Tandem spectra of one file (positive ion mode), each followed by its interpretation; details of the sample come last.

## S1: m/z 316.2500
55.055 87 C4H7+
56.050 300 C3H6N+
67.055 211 C5H7+
69.071 107 C5H9+
70.040 155
81.070 90 C6H9+
84.045 396 C4H6NO+
85.029 177 C4H5O2+
93.070 87 C7H9+
105.070 86 C8H9+
130.050 999 C5H8NO3+
210.148 103
228.159 208 C12H22NO3+ (loss of C5H12O)
288.180 253
Interpretation: Ion formula probably C17H34NO4+. A better scan would help confirm this. (p = 0.77). Observed at 296 s.

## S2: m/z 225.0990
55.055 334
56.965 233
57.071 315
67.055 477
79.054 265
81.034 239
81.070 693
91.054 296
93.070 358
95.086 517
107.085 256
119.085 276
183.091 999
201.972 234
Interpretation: By mass alone: 95.086 C7H11+, 93.070 C7H9+, 91.054 C7H7+, 81.070 C6H9+, 79.054 C6H7+, 67.055 C5H7+, 57.071 C4H9+, 55.055 C4H7+. Possible markers: 91.054 (benzyl or tropylium). Ranked ion formulas (unconfirmed): C9H13N4O3+ (85% of fragment height). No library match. Observed at 297 s.

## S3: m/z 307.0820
55.055 613 C4H7+
55.935 952
56.966 262
67.055 592 C5H7+
69.070 304 C5H9+
70.074 567
79.055 576 C6H7+
81.070 861 C6H9+
91.055 608 C7H7+
95.049 329 C6H7O+
95.086 319 C7H11+
105.070 275 C8H9+
266.059 311
289.179 999
Interpretation: Ion formula probably C15H15O7+. The call may need more than this one scan. (p = 0.62). Observed at 297 s.

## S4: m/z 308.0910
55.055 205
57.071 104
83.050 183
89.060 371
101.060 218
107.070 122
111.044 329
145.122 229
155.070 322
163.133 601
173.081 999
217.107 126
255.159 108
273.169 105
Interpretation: By mass alone: 107.070 C4H11O3+, 89.060 C4H9O2+, 57.071 C4H9+, 55.055 C4H7+. Possible markers: 89.060 (polyethylene glycol unit). Ranked ion formulas (unconfirmed): C10H18N3O6S+ (80% of fragment height). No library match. Observed at 297 s.

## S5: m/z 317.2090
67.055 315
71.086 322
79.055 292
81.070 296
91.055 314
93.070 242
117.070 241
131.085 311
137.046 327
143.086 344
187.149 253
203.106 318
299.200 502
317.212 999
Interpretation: Neutral losses: H2O to 299.200. By mass alone: 143.086 C11H11+, 117.070 C9H9+, 93.070 C7H9+, 91.055 C7H7+, 81.070 C6H9+, 79.055 C6H7+, 71.086 C5H11+, 67.055 C5H7+. Possible markers: 91.055 (benzyl or tropylium). No formula scored well. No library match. Observed at 297 s.

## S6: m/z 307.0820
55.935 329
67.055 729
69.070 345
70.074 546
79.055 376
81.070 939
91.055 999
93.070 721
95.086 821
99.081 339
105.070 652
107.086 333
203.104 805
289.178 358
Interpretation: By mass alone: 107.086 C8H11+, 105.070 C8H9+, 95.086 C7H11+, 93.070 C7H9+, 91.055 C7H7+, 81.070 C6H9+, 79.055 C6H7+, 69.070 C5H9+, 67.055 C5H7+. Possible markers: 91.055 (benzyl or tropylium). Ranked ion formulas (unconfirmed): C15H15O7+ (76% of fragment height). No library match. Observed at 298 s.

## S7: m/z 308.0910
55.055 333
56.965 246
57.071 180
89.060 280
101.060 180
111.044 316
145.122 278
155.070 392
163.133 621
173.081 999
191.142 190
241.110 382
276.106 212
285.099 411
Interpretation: By mass alone: 89.060 C4H9O2+, 57.071 C4H9+, 55.055 C4H7+. Possible markers: 89.060 (polyethylene glycol unit). No formula scored well. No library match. Observed at 298 s.

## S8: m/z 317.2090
71.086 314 C5H11+
79.055 180 C6H7+
81.070 255 C6H9+
85.029 999 C4H5O2+
86.032 312
91.054 184 C7H7+
117.070 169 C9H9+
129.070 176 C10H9+
132.081 175
137.046 387
143.085 195 C11H11+
203.106 218 C13H15O2+
299.201 312 C20H27O2+ (loss of H2O)
317.212 569 precursor
Interpretation: C20H29O3+; most likely C20H28O3 as [M+H]+. No structure assigned. (p = 0.75). Observed at 299 s.

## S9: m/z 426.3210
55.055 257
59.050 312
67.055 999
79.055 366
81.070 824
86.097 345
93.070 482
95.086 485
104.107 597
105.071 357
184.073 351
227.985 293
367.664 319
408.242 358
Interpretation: Ranked ion formulas (unconfirmed): C24H44NO5+ (75% of fragment height). If C24H44NO5+: fragments: 105.071 C8H9+, 95.086 C7H11+, 93.070 C7H9+, 81.070 C6H9+, 79.055 C6H7+, 67.055 C5H7+, 59.050 C3H7O+, 55.055 C4H7+. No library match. Observed at 299 s.

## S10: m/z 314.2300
67.055 875 C5H7+
70.066 322 C4H8N+
79.055 349 C6H7+
81.070 361 C6H9+
91.055 911 C7H7+
93.070 304 C7H9+
95.086 999 C7H11+
109.102 249 C8H13+
218.868 256
250.088 352
255.097 252
273.108 422
278.219 276
314.232 266 precursor
Interpretation: Ion formula probably C17H32NO4+. (p = 0.73). Observed at 299 s.

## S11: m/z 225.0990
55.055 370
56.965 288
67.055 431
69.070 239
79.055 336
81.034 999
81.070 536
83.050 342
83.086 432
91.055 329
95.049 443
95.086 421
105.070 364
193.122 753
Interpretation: By mass alone: 105.070 C8H9+, 95.086 C7H11+, 91.055 C7H7+, 83.086 C6H11+, 81.070 C6H9+, 79.055 C6H7+, 69.070 C5H9+, 67.055 C5H7+, 55.055 C4H7+. Possible markers: 91.055 (benzyl or tropylium). No formula scored well. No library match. Observed at 300 s.

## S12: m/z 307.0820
55.055 953 C4H7+
67.055 706 C5H7+
69.070 279 C5H9+
70.073 985
79.055 849 C6H7+
81.070 703 C6H9+
83.086 289
91.055 373 C7H7+
93.070 921 C7H9+
95.050 299 C6H7O+
95.086 378 C7H11+
109.101 280
203.104 999
289.180 363
Interpretation: Ion formula probably C15H15O7+. The call may need more than this one scan. (p = 0.65). Observed at 300 s.

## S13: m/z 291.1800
55.055 477 C4H7+
67.055 401 C5H7+
79.055 459 C6H7+
81.070 450 C6H9+
91.055 552 C7H7+
93.070 421 C7H9+
105.070 520 C8H9+
107.086 354 C8H11+
111.044 336 C6H7O2+
117.070 365 C9H9+
119.085 720 C9H11+
131.085 355 C10H11+
173.081 829 C8H13O4+
273.184 999
Interpretation: C14H27O6+; most likely C14H26O6 as [M+H]+. No structure assigned. (p = 0.98). Observed at 301 s.
Possible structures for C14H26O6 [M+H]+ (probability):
  0.18 6-[2-(2-butoxyethoxy)ethoxy]-6-oxohexanoic acid, CCCCOCCOCCOC(=O)CCCCC(=O)O
  0.82 none of these

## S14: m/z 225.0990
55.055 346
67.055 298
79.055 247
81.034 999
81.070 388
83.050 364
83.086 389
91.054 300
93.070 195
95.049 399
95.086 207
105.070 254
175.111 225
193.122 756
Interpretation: By mass alone: 105.070 C8H9+, 95.086 C7H11+, 93.070 C7H9+, 91.054 C7H7+, 83.086 C6H11+, 81.070 C6H9+, 79.055 C6H7+, 67.055 C5H7+, 55.055 C4H7+. Possible markers: 91.054 (benzyl or tropylium). No formula scored well. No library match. Observed at 301 s.

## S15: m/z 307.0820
67.055 735 C5H7+
69.071 379 C5H9+
70.074 562
79.055 854 C6H7+
81.070 802 C6H9+
91.055 888 C7H7+
95.049 872 C6H7O+
105.070 999 C8H9+
107.049 372 C7H7O+
107.086 430 C8H11+
119.086 670 C9H11+
151.112 757
289.142 434
289.180 789
Interpretation: Ion formula probably C15H15O7+. The call may need more than this one scan. (p = 0.61). Observed at 301 s.

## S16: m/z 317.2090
67.055 382 C5H7+
69.070 344 C5H9+
71.086 475 C5H11+
81.070 379 C6H9+
85.029 325 C4H5O2+
91.055 435 C7H7+
93.070 340 C7H9+
98.976 544
117.070 321 C9H9+
137.046 525
143.085 330 C11H11+
276.131 483
299.200 579 C20H27O2+ (loss of H2O)
317.213 999 precursor
Interpretation: Ion formula probably C20H29O3+. A better scan would help confirm this. (p = 0.86). Observed at 302 s.

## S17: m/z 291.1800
55.055 453 C4H7+
67.055 390 C5H7+
79.055 419 C6H7+
81.070 590 C6H9+
91.055 497 C7H7+
93.070 520 C7H9+
95.086 504 C7H11+
105.070 598 C8H9+
107.086 393 C8H11+
119.085 558 C9H11+
123.081 418 C8H11O+
133.101 335 C10H13+
173.081 446 C8H13O4+
273.185 999
Interpretation: Ion formula probably C14H27O6+. (p = 0.58). Observed at 302 s.

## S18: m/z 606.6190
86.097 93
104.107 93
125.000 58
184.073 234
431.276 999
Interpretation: By mass alone: 104.107 C5H14NO+, 86.097 C5H12N+. No formula scored well. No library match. Observed at 302 s.

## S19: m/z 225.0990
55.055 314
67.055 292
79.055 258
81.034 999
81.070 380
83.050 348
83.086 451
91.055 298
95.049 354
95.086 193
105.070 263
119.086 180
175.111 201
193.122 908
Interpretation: By mass alone: 105.070 C8H9+, 95.086 C7H11+, 91.055 C7H7+, 83.086 C6H11+, 81.070 C6H9+, 79.055 C6H7+, 67.055 C5H7+, 55.055 C4H7+. Possible markers: 91.055 (benzyl or tropylium). No formula scored well. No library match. Observed at 303 s.

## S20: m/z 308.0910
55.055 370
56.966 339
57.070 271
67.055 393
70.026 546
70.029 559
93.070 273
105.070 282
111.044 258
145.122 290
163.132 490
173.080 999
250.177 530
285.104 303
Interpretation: By mass alone: 105.070 C8H9+, 93.070 C7H9+, 70.029 C3H4NO+, 67.055 C5H7+, 57.070 C4H9+, 55.055 C4H7+. No formula scored well. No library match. Observed at 303 s.

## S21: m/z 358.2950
55.055 252 C4H7+
67.055 377 C5H7+
69.070 275 C5H9+
72.081 617
79.055 303 C6H7+
81.070 462 C6H9+
91.055 313 C7H7+
93.070 297 C7H9+
95.086 413 C7H11+
105.070 262 C8H9+
107.086 282 C8H11+
118.087 446
135.117 355 C10H15+
340.211 999
Interpretation: Ion formula probably C20H40NO4+. A better scan would help confirm this. (p = 0.77). Observed at 303 s.

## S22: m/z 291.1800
55.055 573 C4H7+
67.055 616 C5H7+
79.055 719 C6H7+
81.070 822 C6H9+
91.055 853 C7H7+
93.070 546 C7H9+
105.070 763 C8H9+
107.085 446 C8H11+
109.065 485 C7H9O+
119.085 569 C9H11+
131.085 423 C10H11+
135.081 417 C9H11O+
157.101 430 C12H13+
273.185 999
Interpretation: Ion formula probably C14H27O6+. (p = 0.58). Observed at 304 s.

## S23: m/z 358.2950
67.055 656 C5H7+
69.070 401 C5H9+
72.081 910
79.055 734 C6H7+
81.070 999 C6H9+
93.070 463 C7H9+
95.086 334 C7H11+
105.070 313 C8H9+
107.086 649 C8H11+
108.089 326
118.087 390
135.117 319 C10H15+
145.101 429 C11H13+
340.211 903
Interpretation: Ion formula probably C20H40NO4+. A better scan would help confirm this. (p = 0.77). Observed at 305 s.

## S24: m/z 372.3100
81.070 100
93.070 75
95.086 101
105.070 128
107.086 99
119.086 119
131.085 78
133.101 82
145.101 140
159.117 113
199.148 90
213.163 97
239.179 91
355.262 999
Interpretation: Ion formula C21H42NO4+; adduct and structure open. A better scan would help confirm this. Much of the strong signal is not assigned to this ion. Observed at 305 s.

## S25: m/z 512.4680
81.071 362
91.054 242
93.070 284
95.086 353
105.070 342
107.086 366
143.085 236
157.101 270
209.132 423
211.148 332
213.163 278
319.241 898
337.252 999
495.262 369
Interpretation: By mass alone: 107.086 C8H11+, 105.070 C8H9+, 95.086 C7H11+, 93.070 C7H9+, 91.054 C7H7+, 81.071 C6H9+. Possible markers: 91.054 (benzyl or tropylium). No formula scored well. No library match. Observed at 305 s.

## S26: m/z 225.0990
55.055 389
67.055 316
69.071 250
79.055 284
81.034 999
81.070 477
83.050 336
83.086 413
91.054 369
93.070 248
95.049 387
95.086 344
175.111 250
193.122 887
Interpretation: By mass alone: 95.086 C7H11+, 93.070 C7H9+, 91.054 C7H7+, 83.086 C6H11+, 81.070 C6H9+, 79.055 C6H7+, 69.071 C5H9+, 67.055 C5H7+, 55.055 C4H7+. Possible markers: 91.054 (benzyl or tropylium). No formula scored well. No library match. Observed at 305 s.

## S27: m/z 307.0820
55.055 685 C4H7+
67.055 999 C5H7+
70.071 376
70.074 381
72.938 329
79.055 425 C6H7+
81.034 371 C5H5O+
81.070 822 C6H9+
91.054 344 C7H7+
93.070 768 C7H9+
95.049 771 C6H7O+
95.086 877 C7H11+
105.070 824 C8H9+
289.180 687
Interpretation: Ion formula probably C15H15O7+. (p = 0.58). Observed at 306 s.

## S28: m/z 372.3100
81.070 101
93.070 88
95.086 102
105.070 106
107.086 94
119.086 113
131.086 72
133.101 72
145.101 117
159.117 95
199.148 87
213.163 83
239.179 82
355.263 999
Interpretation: Ion formula C21H42NO4+; adduct and structure open. A better scan would help confirm this. Much of the strong signal is not assigned to this ion. Observed at 306 s.

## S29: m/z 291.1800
67.055 707 C5H7+
79.055 595 C6H7+
81.070 679 C6H9+
91.054 563 C7H7+
93.070 592 C7H9+
95.049 453 C6H7O+
95.086 495 C7H11+
105.070 533 C8H9+
107.049 420 C7H7O+
109.065 535 C7H9O+
119.086 387 C9H11+
131.086 355 C10H11+
135.081 623 C9H11O+
273.185 999
Interpretation: Ion formula probably C14H27O6+. (p = 0.58). Observed at 306 s.

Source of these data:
Organism or sample type: Papio
Mass spectrometer: Q Exactive
Preparation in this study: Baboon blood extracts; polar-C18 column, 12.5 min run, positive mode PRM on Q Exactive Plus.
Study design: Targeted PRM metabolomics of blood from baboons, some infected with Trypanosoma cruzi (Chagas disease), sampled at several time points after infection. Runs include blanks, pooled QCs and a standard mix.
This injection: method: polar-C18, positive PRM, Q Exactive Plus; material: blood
Study: Massive UTEP BB Pos PRM 04192019
Accession: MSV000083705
